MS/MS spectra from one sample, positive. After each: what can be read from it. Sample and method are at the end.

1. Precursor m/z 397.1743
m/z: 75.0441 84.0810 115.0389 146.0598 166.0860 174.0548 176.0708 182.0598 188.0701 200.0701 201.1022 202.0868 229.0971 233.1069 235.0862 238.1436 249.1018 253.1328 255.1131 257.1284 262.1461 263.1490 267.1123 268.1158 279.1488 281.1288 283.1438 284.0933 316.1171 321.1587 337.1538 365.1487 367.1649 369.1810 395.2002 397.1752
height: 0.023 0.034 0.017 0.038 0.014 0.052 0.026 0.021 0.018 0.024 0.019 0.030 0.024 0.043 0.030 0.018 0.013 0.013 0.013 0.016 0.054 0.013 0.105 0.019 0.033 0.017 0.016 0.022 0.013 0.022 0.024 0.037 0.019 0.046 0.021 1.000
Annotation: Precursor loses CO to 369.1810, CH2O to 367.1649, CH4O to 365.1487, C2H4O2 to 337.1538. Likely formula C22H24N2O5 ([M+H]+, ion C22H25N2O5+). (p = 0.75). Retention 13.3 min.

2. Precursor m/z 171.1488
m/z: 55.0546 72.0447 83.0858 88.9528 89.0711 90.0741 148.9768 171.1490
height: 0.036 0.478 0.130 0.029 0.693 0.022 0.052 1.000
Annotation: Peaks explained: 89.0711 C3H9N2O+, 72.0447 C3H6NO+. Likely formula C9H18N2O ([M+H]+, ion C9H19N2O+). (p = 0.89). Retention 13.3 min.
Possible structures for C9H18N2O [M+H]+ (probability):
  3-Cyclohexyl-1,1-dimethylurea, CN(C)C(=O)NC1CCCCC1, p=14%
  something else, p=86%

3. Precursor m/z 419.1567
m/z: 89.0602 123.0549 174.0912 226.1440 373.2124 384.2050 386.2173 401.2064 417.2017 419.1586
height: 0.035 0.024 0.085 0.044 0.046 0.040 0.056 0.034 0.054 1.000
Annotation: Best ion formula, uncertain: C22H24N2NaO5+. This ion alone may not settle the call. Retention 13.3 min.

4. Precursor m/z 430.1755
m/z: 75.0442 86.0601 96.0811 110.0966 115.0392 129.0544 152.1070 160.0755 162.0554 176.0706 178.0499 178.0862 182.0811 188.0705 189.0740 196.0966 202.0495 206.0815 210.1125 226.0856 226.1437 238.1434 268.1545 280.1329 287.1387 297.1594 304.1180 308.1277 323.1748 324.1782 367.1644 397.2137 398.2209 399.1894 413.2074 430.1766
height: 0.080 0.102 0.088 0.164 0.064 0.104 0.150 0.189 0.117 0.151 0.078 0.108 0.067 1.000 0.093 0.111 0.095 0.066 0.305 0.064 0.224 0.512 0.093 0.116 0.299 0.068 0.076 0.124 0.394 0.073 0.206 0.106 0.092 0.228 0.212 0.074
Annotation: Fragments with one fitting formula: 115.0392 C5H7O3+, 110.0966 C7H12N+, 96.0811 C6H10N+, 86.0601 C4H8NO+, 75.0442 C3H7O2+. Ranked ion formulas (unconfirmed): C25H24N3O4+, score 0.17. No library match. Retention 13.4 min.

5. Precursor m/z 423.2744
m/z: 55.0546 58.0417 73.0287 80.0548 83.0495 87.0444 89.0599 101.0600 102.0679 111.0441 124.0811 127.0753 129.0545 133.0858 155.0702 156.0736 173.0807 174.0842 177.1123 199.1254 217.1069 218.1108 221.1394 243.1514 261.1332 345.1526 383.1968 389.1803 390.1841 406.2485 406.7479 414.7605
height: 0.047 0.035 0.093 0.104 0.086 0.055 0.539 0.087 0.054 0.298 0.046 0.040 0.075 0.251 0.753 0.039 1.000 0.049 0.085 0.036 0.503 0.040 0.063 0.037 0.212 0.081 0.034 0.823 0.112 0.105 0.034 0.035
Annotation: Likely formula C24H38O6 ([M+H]+, ion C24H39O6+). (p = 0.77). Retention 13.4 min.

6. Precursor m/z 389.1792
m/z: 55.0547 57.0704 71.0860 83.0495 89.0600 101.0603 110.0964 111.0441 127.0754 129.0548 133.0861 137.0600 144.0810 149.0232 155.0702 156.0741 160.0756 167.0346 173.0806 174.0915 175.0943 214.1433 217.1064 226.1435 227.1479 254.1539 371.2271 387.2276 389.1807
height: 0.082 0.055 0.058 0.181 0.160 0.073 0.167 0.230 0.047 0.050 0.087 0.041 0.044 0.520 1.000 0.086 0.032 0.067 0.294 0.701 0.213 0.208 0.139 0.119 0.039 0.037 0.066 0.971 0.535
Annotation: Fragments with one fitting formula: 110.0964 C7H12N+, 101.0603 C5H9O2+, 89.0600 C4H9O2+, 83.0495 C5H7O+, 71.0860 C5H11+, 57.0704 C4H9+, 55.0547 C4H7+. Often a marker: 89.0600 (polyethylene glycol unit); isomers are possible. Formula: undetermined. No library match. Retention 13.4 min.

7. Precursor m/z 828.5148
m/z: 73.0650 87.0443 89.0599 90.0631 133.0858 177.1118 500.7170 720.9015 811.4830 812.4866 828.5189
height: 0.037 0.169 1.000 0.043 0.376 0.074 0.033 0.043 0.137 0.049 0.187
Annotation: [M+NH4]+ of C36H74O19; best candidate, uncertain: OCCOCCOCCOCCOCCOCCOCCOCCOCCOCCOCCOCCOCCOCCOCCOCCOCCOCCO. Likely class: Organooxygen compounds. (p = 0.68). Retention 13.5 min.
Possible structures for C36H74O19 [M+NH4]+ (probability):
  OCCOCCOCCOCCOCCOCCOCCOCCOCCOCCOCCOCCOCCOCCOCCOCCOCCOCCO, p=68%
  something else, p=32%

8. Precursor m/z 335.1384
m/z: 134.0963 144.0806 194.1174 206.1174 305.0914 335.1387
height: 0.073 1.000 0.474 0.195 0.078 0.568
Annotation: Ranked ion formulas (unconfirmed): C20H19N2O3+, score 0.78. Top candidate: [M+H]+ of C20H18N2O3. Under C20H19N2O3+: peaks explained: 305.0914 C18H13N2O3+, 144.0806 C10H10N+, 134.0963 C9H12N+. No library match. Retention 13.5 min.

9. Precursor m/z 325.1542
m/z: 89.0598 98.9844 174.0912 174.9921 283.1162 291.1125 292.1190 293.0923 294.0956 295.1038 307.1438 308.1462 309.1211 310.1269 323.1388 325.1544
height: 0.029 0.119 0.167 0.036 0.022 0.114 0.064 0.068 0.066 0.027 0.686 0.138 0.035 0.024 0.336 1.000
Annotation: Precursor loses H2O to 307.1438. Peaks explained: 307.1438 C19H19N2O2+, 291.1125 C18H15N2O2+, 174.0912 C11H12NO+. Likely formula C19H20N2O3 ([M+H]+, ion C19H21N2O3+). (p = 0.74). Retention 13.5 min.

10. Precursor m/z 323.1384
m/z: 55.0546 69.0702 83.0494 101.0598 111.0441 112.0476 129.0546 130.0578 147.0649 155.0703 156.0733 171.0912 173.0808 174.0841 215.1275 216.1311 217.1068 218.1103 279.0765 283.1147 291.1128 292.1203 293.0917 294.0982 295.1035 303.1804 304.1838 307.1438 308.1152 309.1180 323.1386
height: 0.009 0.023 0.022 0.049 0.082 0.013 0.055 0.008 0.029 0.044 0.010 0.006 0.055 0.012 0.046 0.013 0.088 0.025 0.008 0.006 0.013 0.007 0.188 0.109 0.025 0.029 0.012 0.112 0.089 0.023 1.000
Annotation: Fragments with one fitting formula: 83.0494 C5H7O+, 69.0702 C5H9+. Formula: undetermined. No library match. Retention 13.5 min.

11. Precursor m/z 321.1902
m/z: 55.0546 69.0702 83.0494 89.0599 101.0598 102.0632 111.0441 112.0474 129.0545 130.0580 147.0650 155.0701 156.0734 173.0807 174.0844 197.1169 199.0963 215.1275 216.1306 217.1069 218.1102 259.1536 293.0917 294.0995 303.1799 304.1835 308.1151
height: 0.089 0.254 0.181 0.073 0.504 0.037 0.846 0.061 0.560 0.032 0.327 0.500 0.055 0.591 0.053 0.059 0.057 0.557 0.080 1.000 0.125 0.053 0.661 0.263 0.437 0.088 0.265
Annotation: Precursor loses H2O to 303.1799. Peaks explained: 217.1069 C10H17O5+, 173.0807 C8H13O4+, 111.0441 C6H7O2+. Best ion formula, uncertain: C15H29O7+. (p = 0.89). Retention 13.5 min.

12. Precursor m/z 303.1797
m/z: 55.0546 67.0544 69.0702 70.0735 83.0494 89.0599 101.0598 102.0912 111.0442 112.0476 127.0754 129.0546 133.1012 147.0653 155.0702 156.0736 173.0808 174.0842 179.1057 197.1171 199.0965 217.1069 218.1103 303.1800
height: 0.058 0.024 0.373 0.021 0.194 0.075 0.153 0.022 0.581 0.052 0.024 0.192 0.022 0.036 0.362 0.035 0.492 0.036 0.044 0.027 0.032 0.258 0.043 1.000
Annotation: Best ion formula, uncertain: C15H27O6+. This ion alone may not settle the call. (p = 0.85). Retention 13.5 min.

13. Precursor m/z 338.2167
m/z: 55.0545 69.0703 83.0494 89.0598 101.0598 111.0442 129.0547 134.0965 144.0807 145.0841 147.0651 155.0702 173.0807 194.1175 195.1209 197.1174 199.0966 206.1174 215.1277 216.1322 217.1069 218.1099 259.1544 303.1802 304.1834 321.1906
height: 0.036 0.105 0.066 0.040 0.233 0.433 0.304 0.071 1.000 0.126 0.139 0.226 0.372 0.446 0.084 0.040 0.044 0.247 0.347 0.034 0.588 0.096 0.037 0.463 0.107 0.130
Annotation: Precursor loses NH3 to 321.1906, H2O + NH3 to 303.1802. Best ion formula, uncertain: C15H32NO7+. This ion alone may not settle the call. (p = 0.72). Retention 13.6 min.

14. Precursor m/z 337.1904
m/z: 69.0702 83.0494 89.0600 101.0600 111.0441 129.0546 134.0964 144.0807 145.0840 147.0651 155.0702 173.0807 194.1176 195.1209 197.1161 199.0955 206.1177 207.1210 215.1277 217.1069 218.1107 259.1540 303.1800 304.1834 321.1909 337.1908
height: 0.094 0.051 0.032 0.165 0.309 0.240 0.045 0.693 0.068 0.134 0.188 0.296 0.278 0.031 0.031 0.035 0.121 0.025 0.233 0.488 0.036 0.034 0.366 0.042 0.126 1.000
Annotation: Best ion formula, uncertain: C21H25N2O2+. Retention 13.6 min.

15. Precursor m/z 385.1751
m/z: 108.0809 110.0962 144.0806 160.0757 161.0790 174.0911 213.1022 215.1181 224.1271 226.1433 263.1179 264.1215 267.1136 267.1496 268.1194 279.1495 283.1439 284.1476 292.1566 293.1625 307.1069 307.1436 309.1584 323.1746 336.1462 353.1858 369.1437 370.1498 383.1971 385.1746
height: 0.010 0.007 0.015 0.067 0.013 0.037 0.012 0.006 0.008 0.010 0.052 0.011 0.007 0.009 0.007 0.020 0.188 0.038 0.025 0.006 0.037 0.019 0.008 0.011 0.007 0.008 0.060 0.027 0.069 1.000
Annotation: Fragments with one fitting formula: 144.0806 C10H10N+, 108.0809 C7H10N+. Formula: undetermined. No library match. Retention 13.6 min.

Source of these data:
Sample origin: Mitragyna speciosa
Instrument: Q Exactive Plus
Sample metadata: material: leaf; strain: red vein; method: positive mode, Q Exactive Plus
Project: Mitragyna speciosa alkaloid fraction from MeOH crude extract
Repository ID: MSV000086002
